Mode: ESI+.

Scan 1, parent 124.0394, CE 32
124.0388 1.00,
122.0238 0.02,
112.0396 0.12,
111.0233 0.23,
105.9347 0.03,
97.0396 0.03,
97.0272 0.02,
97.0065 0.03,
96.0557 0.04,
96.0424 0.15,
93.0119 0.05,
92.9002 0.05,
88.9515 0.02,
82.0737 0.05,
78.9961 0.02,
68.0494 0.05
Best ion formula, uncertain: C6H6NO2+. The call may need more than this one scan. The spectrum may be mixed. tR 3.0 min.

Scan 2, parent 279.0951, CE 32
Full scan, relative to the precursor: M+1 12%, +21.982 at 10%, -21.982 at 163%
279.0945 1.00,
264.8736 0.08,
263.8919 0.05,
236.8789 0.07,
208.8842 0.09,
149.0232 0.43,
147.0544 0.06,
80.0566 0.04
Likely formula C11H16N2O5 ([M+Na]+, ion C11H16N2NaO5+). A better scan would help confirm this. tR 3.0 min.
Chance of each structure for C11H16N2O5 [M+Na]+: 31% 1-(beta-Ribofuranosyl)-1,4-dihydronicotinamide, NC(=O)C1=CN(C2OC(CO)C(O)C2O)C=CC1; 14% O=C(NC1OC(CO)C(O)C1O)C1C=NC=CC1; 10% NC(=O)C1(C2OC(CO)C(O)C2O)C=CC=CN1; 45% none of these
Peaks: 147.0544 = C8H7N2O+ loss of C3H9NaO4; 149.0232 = C8H5O3+ loss of C3H11N2NaO2; 279.0945 = precursor

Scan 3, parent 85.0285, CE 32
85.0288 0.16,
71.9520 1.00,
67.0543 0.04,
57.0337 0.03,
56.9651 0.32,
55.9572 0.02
Composition C4H5O2+; not identified further. This ion alone may not settle the call. The spectrum may be mixed. tR 3.0 min.

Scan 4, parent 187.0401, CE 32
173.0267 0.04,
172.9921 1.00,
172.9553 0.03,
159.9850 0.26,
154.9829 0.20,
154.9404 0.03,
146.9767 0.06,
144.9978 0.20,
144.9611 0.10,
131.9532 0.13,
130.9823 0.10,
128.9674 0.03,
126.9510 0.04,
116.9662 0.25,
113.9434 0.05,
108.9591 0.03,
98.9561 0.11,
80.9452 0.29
Reads as inorganic or metal-containing ion. The spectrum may be mixed. tR 3.0 min.

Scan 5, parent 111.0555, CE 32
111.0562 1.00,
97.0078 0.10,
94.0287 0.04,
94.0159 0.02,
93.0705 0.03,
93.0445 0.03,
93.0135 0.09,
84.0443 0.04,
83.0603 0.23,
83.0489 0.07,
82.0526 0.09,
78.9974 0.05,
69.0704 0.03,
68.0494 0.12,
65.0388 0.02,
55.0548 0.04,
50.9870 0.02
Likely formula C5H6N2O ([M+H]+, ion C5H7N2O+). The spectrum may be mixed. tR 3.0 min.
Chance of each structure for C5H6N2O [M+H]+: 44% Imidazole-4-acetaldehyde, O=CCc1c[nH]cn1; 56% none of these
Peaks: 55.0548 = C4H7+ loss of CN2O; 68.0494 = C4H6N+ loss of HNCO; 83.0603 = C4H7N2+ loss of CO; 84.0443 = C4H6NO+ loss of HCN; 93.0445 = C5H5N2+ loss of H2O; 94.0287 = C5H4NO+ loss of NH3; 111.0562 = precursor

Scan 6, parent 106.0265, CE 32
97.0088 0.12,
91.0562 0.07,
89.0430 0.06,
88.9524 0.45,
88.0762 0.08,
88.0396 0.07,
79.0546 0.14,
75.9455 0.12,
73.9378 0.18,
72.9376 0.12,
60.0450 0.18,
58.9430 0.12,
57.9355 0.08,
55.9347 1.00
No confident match or formula. The spectrum may be mixed. tR 3.0 min.

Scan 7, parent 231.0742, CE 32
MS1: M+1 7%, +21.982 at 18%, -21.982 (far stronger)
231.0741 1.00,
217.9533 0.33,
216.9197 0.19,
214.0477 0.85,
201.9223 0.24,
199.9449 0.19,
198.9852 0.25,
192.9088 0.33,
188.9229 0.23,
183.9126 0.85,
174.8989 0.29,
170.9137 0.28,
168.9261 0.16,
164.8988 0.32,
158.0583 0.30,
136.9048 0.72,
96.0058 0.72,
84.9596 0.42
[M+Na]+ of C10H12N2O3; best candidate, uncertain: Kynurenine, Nc1ccccc1C(=O)CC(N)C(=O)O. Much of the strong signal is not assigned to this ion. tR 3.0 min.

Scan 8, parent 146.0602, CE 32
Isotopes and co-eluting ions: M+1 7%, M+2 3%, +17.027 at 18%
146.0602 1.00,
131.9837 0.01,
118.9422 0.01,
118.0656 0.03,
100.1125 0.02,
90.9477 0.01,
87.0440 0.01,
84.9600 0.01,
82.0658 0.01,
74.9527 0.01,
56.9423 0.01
Best ion formula, uncertain: C9H8NO+. tR 3.0 min.

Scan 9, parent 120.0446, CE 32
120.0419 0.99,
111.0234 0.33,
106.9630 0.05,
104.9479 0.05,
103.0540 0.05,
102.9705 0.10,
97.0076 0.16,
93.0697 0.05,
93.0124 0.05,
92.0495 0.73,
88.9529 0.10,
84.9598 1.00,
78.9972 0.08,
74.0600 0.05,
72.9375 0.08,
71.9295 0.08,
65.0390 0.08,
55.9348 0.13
Mass differences fit CO to 92.0495. By mass alone: 92.0495 C6H6N+, 65.0390 C5H5+. The spectrum may be mixed. tR 3.0 min.

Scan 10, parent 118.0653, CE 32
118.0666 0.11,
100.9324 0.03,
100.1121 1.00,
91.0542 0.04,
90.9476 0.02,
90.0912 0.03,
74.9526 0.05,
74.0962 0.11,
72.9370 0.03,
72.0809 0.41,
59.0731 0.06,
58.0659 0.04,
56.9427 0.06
Composition C8H8N+; not identified further. The spectrum may be mixed. tR 3.0 min.

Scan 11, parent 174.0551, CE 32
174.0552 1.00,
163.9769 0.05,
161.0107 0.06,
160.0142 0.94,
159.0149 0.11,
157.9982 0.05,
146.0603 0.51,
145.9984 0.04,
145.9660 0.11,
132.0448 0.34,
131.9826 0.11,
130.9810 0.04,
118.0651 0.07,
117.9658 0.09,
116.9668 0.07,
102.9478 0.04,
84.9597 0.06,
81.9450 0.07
Best ion formula, uncertain: C10H8NO2+. May be an in-source fragment. The spectrum may be mixed. tR 3.0 min.

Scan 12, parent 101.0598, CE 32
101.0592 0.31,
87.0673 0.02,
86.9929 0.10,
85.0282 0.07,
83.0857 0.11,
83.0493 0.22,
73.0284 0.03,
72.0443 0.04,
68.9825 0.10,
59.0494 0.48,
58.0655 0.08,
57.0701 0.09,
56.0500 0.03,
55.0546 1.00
Tentatively 5-valerolactone, O=C1CCCCO1 or a related isomer (C5H8O2, [M+H]+). The spectrum may be mixed. tR 3.1 min.
Chance of each structure for C5H8O2 [M+H]+: 27% 5-valerolactone, O=C1CCCCO1; 6% Gamma-Valerolactone, CC1CCC(=O)O1; 4% 4-pentenoic acid, C=CCCC(=O)O; 63% none of these
Peaks: 55.0546 = C4H7+ loss of CH2O2; 57.0701 = C4H9+ loss of CO2; 59.0494 = C3H7O+ loss of C2H2O; 83.0493 = C5H7O+ loss of H2O; 85.0282 = C4H5O2+ loss of CH4; 101.0592 = precursor

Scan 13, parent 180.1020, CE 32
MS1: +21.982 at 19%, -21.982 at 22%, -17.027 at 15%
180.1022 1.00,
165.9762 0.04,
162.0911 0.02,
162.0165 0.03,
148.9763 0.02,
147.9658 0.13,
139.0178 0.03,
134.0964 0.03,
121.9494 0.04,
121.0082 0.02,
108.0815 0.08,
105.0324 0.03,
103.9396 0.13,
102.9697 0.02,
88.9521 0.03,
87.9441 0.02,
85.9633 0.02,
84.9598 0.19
Composition C10H14NO2+; not identified further. A better scan would help confirm this. tR 3.1 min.

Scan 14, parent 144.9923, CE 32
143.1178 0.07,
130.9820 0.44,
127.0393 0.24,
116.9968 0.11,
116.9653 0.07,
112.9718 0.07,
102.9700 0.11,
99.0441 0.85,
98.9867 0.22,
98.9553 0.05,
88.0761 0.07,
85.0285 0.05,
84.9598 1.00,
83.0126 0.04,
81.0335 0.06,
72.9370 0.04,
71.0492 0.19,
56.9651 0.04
Reads as inorganic or metal-containing ion. A better scan would help confirm this. The spectrum may be mixed. tR 3.1 min.

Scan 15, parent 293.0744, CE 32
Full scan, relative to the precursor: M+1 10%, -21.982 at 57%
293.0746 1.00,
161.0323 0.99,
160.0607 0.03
Likely formula C11H14N2O6 ([M+Na]+, ion C11H14N2NaO6+). This ion alone may not settle the call. tR 3.1 min.
Peaks: 161.0323 = C6H6N2NaO2+ loss of C5H8O4; 293.0746 = precursor

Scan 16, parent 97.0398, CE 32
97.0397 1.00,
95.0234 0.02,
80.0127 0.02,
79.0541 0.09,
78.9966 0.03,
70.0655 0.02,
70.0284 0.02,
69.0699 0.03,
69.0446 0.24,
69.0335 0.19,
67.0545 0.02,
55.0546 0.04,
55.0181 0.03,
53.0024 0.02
Likely formula C4H4N2O ([M+H]+, ion C4H5N2O+). The spectrum may be mixed. tR 3.1 min.

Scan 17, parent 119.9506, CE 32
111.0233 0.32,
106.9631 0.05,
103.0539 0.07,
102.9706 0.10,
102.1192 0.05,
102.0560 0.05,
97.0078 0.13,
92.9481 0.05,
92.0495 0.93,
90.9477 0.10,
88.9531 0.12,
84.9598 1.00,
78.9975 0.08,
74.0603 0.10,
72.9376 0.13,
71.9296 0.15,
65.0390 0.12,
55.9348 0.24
Reads as inorganic or metal-containing ion. The spectrum may be mixed. tR 3.1 min.

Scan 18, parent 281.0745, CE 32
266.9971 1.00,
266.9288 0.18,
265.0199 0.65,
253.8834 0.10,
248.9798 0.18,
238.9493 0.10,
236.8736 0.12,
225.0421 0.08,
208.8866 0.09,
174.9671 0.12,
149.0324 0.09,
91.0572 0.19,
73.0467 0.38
Composition C10H14N2NaO6+; not identified further. This ion alone may not settle the call. Much of the strong signal is not assigned to this ion. The spectrum may be mixed. tR 3.2 min.

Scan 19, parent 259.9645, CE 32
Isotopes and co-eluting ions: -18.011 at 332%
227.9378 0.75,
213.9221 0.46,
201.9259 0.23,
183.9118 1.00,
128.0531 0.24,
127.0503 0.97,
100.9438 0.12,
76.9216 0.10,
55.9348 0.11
Reads as inorganic or metal-containing ion. tR 3.2 min.

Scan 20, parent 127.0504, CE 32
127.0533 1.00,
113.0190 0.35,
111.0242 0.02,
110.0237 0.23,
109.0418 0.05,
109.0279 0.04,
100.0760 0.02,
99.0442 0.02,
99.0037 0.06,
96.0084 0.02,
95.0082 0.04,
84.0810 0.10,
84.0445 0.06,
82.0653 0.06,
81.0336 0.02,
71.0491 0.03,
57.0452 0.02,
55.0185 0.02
Mass differences fit NH3 to 110.0237. By mass alone: 110.0237 C5H4NO2+, 99.0442 C5H7O2+, 96.0084 C4H2NO2+, 84.0445 C4H6NO+, 81.0336 C5H5O+, 71.0491 C4H7O+. The spectrum may be mixed. tR 3.2 min.

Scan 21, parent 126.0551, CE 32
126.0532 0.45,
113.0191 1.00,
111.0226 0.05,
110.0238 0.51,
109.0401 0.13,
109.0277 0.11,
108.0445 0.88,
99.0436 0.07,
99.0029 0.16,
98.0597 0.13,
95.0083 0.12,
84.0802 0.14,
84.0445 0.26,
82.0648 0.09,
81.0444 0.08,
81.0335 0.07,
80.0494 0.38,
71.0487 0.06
Composition C6H8NO2+; not identified further. The spectrum may be mixed. tR 3.2 min.
Peaks: 71.0487 = C4H7O+ loss of C2HNO; 80.0494 = C5H6N+ loss of CH2O2; 81.0335 = C5H5O+ loss of CH3NO; 82.0648 = C5H8N+ loss of CO2; 84.0445 = C4H6NO+ loss of C2H2O; 98.0597 = C5H8NO+ loss of CO; 99.0436 = C5H7O2+ loss of HCN; 108.0445 = C6H6NO+ loss of H2O; 109.0277 = C6H5O2+ loss of NH3; 110.0238 = C5H4NO2+ loss of CH4

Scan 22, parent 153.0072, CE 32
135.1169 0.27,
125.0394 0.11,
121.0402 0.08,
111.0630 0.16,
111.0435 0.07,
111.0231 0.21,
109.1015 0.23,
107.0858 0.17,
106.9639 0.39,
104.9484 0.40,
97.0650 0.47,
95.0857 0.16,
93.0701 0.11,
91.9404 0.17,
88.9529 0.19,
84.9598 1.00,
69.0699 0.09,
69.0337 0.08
Not annotated. The spectrum may be mixed. tR 3.2 min.

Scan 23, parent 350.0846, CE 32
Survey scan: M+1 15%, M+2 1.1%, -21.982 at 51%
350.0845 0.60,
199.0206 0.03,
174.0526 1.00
[M+Na]+ of C14H17NO8; probably Acetaminophen glucuronide, CC(=O)Nc1ccc(OC2OC(C(=O)O)C(O)C(O)C2O)cc1 or a near isomer. Likely class: Organooxygen compounds. tR 3.2 min.
Chance of each structure for C14H17NO8 [M+Na]+: 74% Acetaminophen glucuronide, CC(=O)Nc1ccc(OC2OC(C(=O)O)C(O)C(O)C2O)cc1; 12% CC(=O)Nc1ccccc1OC1OC(C(=O)O)C(O)C(O)C1O; 14% none of these
Peaks: 174.0526 = C8H9NNaO2+ loss of C6H8O6; 350.0845 = precursor

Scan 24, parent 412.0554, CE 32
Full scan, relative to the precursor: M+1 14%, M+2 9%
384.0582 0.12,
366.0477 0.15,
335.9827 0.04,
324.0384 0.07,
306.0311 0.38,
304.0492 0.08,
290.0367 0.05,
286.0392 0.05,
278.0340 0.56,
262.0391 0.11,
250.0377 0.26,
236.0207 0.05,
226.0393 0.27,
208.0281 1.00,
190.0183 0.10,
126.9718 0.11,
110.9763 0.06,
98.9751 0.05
No annotation. tR 3.2 min.

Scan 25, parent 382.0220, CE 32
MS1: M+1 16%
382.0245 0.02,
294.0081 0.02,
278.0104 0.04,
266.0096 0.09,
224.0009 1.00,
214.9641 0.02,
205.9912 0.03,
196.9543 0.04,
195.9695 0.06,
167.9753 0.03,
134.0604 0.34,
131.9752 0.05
No annotation. tR 3.2 min.

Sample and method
Sample origin: Homo sapiens
MS platform: Thermo Q Exactive HF-X Orbitrap
Run type: standard
Material: NIST SRM 1950 blood plasma
Sample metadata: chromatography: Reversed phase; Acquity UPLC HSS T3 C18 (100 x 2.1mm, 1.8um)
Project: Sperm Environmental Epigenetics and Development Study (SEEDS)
